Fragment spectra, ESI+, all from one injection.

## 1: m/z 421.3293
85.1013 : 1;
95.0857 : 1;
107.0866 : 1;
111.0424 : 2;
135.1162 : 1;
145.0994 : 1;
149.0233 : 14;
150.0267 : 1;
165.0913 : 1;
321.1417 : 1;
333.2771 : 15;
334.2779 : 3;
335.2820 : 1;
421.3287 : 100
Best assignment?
Likely formula C24H46O4 ([M+Na]+, ion C24H46NaO4+). This ion alone may not settle the call. Estimated probability 0.90. tR 8.4 min.
Fragment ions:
85.1013 C6H13+
95.0857 C7H11+
111.0424 C4H8NaO2+
165.0913 C10H13O2+
333.2771 C20H38NaO2+
421.3287 C24H46NaO4+ (precursor)

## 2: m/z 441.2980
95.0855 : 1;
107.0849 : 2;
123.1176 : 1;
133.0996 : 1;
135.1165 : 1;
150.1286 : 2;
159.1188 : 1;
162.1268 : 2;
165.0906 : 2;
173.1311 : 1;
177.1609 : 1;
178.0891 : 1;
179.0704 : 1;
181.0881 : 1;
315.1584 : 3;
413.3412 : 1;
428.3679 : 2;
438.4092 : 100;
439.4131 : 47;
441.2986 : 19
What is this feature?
The ion is C26H42NaO4+. This ion alone may not settle the call. Much of the strong signal is not assigned to this ion. tR 8.3 min.

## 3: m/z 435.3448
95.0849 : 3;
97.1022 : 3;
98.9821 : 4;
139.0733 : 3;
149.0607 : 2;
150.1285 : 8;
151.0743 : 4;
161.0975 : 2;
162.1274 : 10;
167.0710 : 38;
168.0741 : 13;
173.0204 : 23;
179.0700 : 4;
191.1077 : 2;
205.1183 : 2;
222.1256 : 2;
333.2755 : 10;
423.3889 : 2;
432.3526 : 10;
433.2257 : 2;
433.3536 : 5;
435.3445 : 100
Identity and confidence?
Small ions: 162.1274 C11H16N+. tR 8.7 min.

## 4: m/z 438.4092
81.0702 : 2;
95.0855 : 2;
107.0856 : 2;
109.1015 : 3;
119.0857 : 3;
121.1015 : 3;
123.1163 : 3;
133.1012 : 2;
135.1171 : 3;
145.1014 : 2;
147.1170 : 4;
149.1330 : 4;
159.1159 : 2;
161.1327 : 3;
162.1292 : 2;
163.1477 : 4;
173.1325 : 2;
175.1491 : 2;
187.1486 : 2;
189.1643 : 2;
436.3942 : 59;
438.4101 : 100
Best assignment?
Candidate ion formulas, none certain: C31H52N+, score 0.78. If C31H52N+: main product ions: 163.1477 C12H19+, 161.1327 C12H17+, 149.1330 C11H17+, 147.1170 C11H15+, 135.1171 C10H15+, 123.1163 C9H15+, 121.1015 C9H13+, 119.0857 C9H11+, 109.1015 C8H13+, 95.0855 C7H11+. tR 8.5 min.

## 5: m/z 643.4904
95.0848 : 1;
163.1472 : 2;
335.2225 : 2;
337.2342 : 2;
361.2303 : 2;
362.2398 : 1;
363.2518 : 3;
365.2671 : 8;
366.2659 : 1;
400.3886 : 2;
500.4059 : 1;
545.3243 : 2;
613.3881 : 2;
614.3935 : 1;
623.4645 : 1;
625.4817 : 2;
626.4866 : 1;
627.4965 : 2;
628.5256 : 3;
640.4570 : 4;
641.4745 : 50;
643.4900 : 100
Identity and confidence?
Best ion formula, uncertain: C38H68NaO6+. tR 8.4 min.

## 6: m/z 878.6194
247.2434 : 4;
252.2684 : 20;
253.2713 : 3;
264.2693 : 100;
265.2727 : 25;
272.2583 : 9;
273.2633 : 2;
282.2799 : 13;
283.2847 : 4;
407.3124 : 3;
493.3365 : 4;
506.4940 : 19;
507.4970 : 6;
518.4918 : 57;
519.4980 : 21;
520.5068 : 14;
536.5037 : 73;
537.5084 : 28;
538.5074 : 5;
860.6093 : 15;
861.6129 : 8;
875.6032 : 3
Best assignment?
Tentatively the lipid Hex2Cer 34:1;O3 (C46H87NO14, [M+H]+). Estimated probability 0.88. tR 8.2 min.
Fragment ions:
252.2684 C17H34N+
264.2693 C18H34N+
272.2583 C16H34NO2+
282.2799 C18H36NO+
493.3365 C25H49O9+
506.4940 C33H64NO2+
536.5037 C34H66NO3+
860.6093 C46H86NO13+

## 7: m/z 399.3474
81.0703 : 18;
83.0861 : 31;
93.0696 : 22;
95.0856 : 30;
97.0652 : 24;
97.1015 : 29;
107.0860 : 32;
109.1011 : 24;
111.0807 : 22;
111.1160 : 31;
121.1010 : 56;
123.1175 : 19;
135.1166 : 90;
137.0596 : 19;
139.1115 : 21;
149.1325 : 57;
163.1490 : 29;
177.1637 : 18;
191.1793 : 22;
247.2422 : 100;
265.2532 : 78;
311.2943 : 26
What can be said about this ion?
Likely formula C24H46O4 ([M+H]+, ion C24H47O4+). Estimated probability 0.96. tR 8.5 min.
Fragment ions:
81.0703 C6H9+
83.0861 C6H11+
93.0696 C7H9+
95.0856 C7H11+
97.0652 C6H9O+
97.1015 C7H13+
107.0860 C8H11+
109.1011 C8H13+
111.0807 C7H11O+
111.1160 C8H15+
121.1010 C9H13+
123.1175 C9H15+
135.1166 C10H15+
137.0596 C8H9O2+
139.1115 C9H15O+
149.1325 C11H17+
163.1490 C12H19+
177.1637 C13H21+
191.1793 C14H23+
265.2532 C18H33O+
311.2943 C20H39O2+

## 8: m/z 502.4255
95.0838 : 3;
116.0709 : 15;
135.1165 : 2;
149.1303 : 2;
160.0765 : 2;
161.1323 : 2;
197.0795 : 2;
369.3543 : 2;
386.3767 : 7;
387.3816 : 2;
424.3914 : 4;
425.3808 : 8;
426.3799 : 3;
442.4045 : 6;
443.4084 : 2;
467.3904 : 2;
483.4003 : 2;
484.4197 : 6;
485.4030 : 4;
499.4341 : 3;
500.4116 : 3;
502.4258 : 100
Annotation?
Best ion formula, uncertain: C32H56NO3+. tR 8.3 min.

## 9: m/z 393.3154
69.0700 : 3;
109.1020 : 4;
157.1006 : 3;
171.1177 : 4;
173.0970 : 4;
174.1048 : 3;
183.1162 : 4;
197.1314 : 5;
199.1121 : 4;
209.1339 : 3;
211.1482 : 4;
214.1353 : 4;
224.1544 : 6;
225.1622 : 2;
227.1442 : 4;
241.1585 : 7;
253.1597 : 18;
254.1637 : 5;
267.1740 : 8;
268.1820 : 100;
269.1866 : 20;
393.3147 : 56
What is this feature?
Best ion formula, uncertain: C28H41O+. This scan alone may not settle the call. Estimated probability 0.76. tR 8.6 min.
Fragment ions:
109.1020 C8H13+
183.1162 C14H15+
199.1121 C14H15O+
241.1585 C17H21O+
253.1597 C18H21O+
267.1740 C19H23O+
268.1820 C19H24O+•
393.3147 C28H41O+ (precursor)
Chance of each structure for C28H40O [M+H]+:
Ergosta-4,6,8(14),22-tetraen-3-one, CC(C)C(C)C=CC(C)C1CCC2=C3C=CC4=CC(=O)CCC4(C)C3CCC21C (38%)
other (62%)

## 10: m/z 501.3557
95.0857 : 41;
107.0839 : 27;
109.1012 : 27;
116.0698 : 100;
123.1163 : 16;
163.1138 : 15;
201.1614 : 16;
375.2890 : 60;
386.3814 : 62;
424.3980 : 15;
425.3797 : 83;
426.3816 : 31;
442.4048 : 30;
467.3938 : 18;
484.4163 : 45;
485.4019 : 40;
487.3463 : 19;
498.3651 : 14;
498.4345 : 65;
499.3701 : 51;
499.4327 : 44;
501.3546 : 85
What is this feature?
Small ions: 109.1012 C8H13+, 95.0857 C7H11+. tR 8.2 min.

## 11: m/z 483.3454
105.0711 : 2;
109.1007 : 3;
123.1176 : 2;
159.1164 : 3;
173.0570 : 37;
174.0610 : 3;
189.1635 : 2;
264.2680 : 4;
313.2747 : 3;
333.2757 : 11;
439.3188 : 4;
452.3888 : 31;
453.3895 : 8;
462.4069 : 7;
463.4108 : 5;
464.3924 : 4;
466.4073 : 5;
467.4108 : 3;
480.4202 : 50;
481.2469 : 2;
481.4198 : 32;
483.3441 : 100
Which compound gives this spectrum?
Best ion formula, uncertain: C29H48NaO4+. This ion alone may not settle the call. tR 8.6 min.

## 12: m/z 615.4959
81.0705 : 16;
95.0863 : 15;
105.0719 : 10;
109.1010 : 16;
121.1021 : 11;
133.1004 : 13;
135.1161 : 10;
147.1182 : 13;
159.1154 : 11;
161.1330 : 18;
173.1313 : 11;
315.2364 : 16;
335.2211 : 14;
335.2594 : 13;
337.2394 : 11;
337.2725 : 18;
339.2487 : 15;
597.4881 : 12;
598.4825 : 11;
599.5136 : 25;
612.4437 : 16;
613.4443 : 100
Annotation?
Small ions: 161.1330 C12H17+, 109.1010 C8H13+. tR 8.2 min.

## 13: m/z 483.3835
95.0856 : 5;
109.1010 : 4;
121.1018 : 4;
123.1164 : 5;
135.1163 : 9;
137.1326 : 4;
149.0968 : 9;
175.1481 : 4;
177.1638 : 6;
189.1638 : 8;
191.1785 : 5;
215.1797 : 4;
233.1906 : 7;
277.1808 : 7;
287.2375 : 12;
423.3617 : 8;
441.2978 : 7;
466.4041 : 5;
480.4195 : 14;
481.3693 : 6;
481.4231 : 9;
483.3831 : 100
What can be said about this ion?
Likely formula C32H50O3 ([M+H]+, ion C32H51O3+). Class: Prenol lipids. Estimated probability 0.95. tR 8.4 min.
Fragment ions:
95.0856 C7H11+
109.1010 C8H13+
121.1018 C9H13+
123.1164 C9H15+
135.1163 C10H15+
137.1326 C10H17+
149.0968 C10H13O+
175.1481 C13H19+
177.1638 C13H21+
189.1638 C14H21+
215.1797 C16H23+
233.1906 C16H25O+
277.1808 C17H25O3+
287.2375 C20H31O+
423.3617 C30H47O+
483.3831 C32H51O3+ (precursor)
Chance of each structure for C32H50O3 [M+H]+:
CC(=O)OC1CCC2(C)C(CCC3(C)C2C(=O)C=C2C4C(C)C(C)CCC4(C)CCC23C)C1(C)C (16%)
CC(=O)OC1CCC2(C)C(CCC3(C)C2C(=O)C=C2C4CC(C)(C)CCC4(C)CCC23C)C1(C)C (9%)
CC(=O)OC1CCC2(C)C3=CC(=O)C4C5CC(C)(C)CCC5(C)CCC4(C)C3(C)CCC2C1(C)C (4%)
CC(=O)OC1CCC2(C)C(CCC3(C)C2C(=O)C=C2C4C(C(C)C)CCC4(C)CCC23C)C1(C)C (4%)
other (67%)

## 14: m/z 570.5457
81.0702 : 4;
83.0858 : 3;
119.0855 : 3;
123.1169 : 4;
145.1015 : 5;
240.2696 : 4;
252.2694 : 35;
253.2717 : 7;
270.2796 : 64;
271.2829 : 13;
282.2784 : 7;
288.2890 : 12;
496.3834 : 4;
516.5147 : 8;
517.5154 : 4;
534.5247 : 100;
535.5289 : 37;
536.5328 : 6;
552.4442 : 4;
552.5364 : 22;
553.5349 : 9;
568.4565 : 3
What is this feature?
Likely formula C35H71NO4 ([M+H]+, ion C35H72NO4+). Estimated probability 0.94. tR 8.4 min.
Fragment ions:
145.1015 C11H13+
252.2694 C17H34N+
270.2796 C17H36NO+
282.2784 C18H36NO+
288.2890 C17H38NO2+
516.5147 C35H66NO+
534.5247 C35H68NO2+
552.5364 C35H70NO3+

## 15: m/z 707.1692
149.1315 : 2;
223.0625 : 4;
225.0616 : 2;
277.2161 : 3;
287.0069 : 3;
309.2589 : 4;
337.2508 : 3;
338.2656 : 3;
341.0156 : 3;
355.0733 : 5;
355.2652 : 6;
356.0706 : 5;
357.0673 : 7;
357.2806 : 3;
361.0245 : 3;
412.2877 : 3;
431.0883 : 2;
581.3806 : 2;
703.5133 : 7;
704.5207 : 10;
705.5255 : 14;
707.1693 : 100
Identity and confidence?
Unknown. tR 8.3 min.
